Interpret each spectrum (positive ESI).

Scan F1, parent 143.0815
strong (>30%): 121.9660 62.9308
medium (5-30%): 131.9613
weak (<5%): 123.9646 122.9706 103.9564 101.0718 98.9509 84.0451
Tentative composition C6H11N2O2+. Some main peaks are unassigned, so the spectrum may be mixed. tR 787 s.

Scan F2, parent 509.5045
strong (>30%): 282.2786 [C18H36NO+] 254.2476 [C16H32NO+]
medium (5-30%): 311.3098 310.3091 [C20H40NO+] 299.3060 [C18H39N2O+] 283.2806 281.2951 [C18H37N2+] 271.2754 [C16H35N2O+] 255.2503 253.2628 [C16H33N2+] 226.2170 [C14H28NO+]
weak (<5%): 509.5049 [C32H65N2O2+ (precursor)] 327.3463 309.3304 300.3095 284.2878 272.2812
[M+H]+ of C32H64N2O2; a weak lead is N-[2-(tetradecanoylamino)ethyl]hexadecanamide, CCCCCCCCCCCCCCCC(=O)NCCNC(=O)CCCCCCCCCCCCC or something close to it. Class: Fatty Acyls. (p = 0.50). tR 668 s.
Candidates for C32H64N2O2 [M+H]+, with the chance of each: N-[2-(tetradecanoylamino)ethyl]hexadecanamide, CCCCCCCCCCCCCCCC(=O)NCCNC(=O)CCCCCCCCCCCCC: 50%; something else: 50%

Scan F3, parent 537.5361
strong (>30%): 282.2788 [C18H36NO+]
medium (5-30%): 299.3047 [C18H39N2O+] 283.2829 281.2950 [C18H37N2+]
weak (<5%): 537.5350 [C34H69N2O2+ (precursor)] 300.3085 284.2841
[M+H]+ of C34H68N2O2; a weak lead is N-[2-(hexadecanoylamino)ethyl]hexadecanamide, CCCCCCCCCCCCCCCC(=O)NCCNC(=O)CCCCCCCCCCCCCCC or something close to it. Class: Fatty Acyls. (p = 0.68). tR 716 s.
Candidates for C34H68N2O2 [M+H]+, with the chance of each: N-[2-(hexadecanoylamino)ethyl]hexadecanamide, CCCCCCCCCCCCCCCC(=O)NCCNC(=O)CCCCCCCCCCCCCCC: 68%; something else: 32%

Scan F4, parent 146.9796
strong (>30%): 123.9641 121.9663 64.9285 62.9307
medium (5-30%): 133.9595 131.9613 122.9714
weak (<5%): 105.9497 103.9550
Reads as inorganic or metal-containing ion. (p = 0.80). tR 754 s.

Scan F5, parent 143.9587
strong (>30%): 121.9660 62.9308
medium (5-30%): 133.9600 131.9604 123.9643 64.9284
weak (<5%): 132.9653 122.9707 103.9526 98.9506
Reads as inorganic or metal-containing ion. (p = 0.80). tR 720 s.

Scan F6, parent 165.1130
strong (>30%): 147.0902 124.0868 [C6H10N3+ (loss of C2H3N)]
medium (5-30%): 165.1116 [C8H13N4+ (precursor)] 163.0995 149.0793 148.0859 [C8H10N3+ (loss of NH3)] 136.0992 132.0696 126.0713 125.0829 [C5H9N4+ (loss of C3H4)] 123.0808 123.0566 122.0727 107.0607 [C6H7N2+ (loss of C2H6N2)] 105.0498 95.0595 [C5H7N2+ (loss of C3H6N2)] 83.0604 [C4H7N2+ (loss of C4H6N2)]
Tentative composition C8H13N4+. (p = 0.81). tR 787 s.

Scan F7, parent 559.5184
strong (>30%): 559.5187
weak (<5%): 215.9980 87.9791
Reads as inorganic or metal-containing ion. This scan alone may not settle the call. (p = 0.76). tR 751 s.

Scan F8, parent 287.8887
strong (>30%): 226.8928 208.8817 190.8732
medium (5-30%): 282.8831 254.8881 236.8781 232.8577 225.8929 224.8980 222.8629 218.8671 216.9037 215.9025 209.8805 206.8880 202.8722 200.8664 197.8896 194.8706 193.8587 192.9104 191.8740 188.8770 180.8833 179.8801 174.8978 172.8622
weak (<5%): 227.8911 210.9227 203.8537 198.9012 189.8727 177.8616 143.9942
Reads as inorganic or metal-containing ion. (p = 0.80). tR 801 s.

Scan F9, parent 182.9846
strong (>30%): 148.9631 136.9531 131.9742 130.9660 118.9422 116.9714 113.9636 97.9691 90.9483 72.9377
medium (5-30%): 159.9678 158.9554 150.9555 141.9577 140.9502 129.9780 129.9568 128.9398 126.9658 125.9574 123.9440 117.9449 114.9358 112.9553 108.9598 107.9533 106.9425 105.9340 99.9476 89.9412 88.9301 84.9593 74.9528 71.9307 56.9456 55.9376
Reads as inorganic or metal-containing ion. (p = 0.80). tR 802 s.

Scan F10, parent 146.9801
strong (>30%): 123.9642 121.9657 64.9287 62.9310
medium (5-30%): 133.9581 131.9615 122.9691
Reads as inorganic or metal-containing ion. (p = 0.80). tR 721 s.

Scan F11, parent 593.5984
strong (>30%): 310.3106 [C20H40NO+]
medium (5-30%): 593.5960 [C38H77N2O2+ (precursor)] 328.3439 327.3369 [C20H43N2O+] 311.3123 309.3268 [C20H41N2+]
weak (<5%): 338.3373 312.3227 215.9990
Likely CCCCCCCCCCCCCCCCCC(=O)NCCNC(=O)CCCCCCCCCCCCCCCCC or a close isomer (C38H76N2O2, [M+H]+). Class: Fatty Acyls. (p = 0.75). tR 709 s.
Candidates for C38H76N2O2 [M+H]+, with the chance of each: CCCCCCCCCCCCCCCCCC(=O)NCCNC(=O)CCCCCCCCCCCCCCCCC: 75%; something else: 25%

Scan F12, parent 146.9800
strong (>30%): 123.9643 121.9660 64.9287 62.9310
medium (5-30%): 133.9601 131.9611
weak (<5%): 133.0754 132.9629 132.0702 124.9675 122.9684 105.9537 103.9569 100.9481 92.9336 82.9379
Reads as inorganic or metal-containing ion. (p = 0.80). tR 788 s.

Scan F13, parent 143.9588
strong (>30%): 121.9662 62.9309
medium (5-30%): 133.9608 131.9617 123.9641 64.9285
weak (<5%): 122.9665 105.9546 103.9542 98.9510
Reads as inorganic or metal-containing ion. (p = 0.80). tR 752 s.

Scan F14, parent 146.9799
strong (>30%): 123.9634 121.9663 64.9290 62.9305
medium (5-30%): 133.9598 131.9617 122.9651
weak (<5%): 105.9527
Reads as inorganic or metal-containing ion. (p = 0.80). tR 690 s.

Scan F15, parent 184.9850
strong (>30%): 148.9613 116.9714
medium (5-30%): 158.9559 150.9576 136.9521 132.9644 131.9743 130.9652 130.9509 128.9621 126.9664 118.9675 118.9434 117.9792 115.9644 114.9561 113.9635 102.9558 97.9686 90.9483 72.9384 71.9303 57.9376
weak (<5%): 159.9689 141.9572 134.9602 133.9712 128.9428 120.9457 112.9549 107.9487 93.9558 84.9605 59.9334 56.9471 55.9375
Reads as inorganic or metal-containing ion. (p = 0.80). tR 795 s.

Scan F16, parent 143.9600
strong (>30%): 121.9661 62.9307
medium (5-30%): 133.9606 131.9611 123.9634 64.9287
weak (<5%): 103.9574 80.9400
Reads as inorganic or metal-containing ion. (p = 0.80). tR 688 s.

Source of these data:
Source given for the study: food metagenome
Acquired on: maXis
Run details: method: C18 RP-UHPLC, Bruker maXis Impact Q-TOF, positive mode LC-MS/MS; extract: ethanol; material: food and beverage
Title: Global Foodomics dataset 3500
Keywords: food
